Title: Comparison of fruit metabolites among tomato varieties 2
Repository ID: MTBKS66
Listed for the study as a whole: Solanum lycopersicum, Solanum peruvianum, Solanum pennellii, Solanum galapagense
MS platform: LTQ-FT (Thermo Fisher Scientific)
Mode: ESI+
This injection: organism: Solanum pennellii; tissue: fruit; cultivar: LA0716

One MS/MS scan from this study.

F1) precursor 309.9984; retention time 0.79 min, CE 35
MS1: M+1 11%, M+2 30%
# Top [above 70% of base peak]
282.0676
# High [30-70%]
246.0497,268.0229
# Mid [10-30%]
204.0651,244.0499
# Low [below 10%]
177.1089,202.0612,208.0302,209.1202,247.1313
Likely inorganic or metal-containing ion. A better scan would help confirm this.
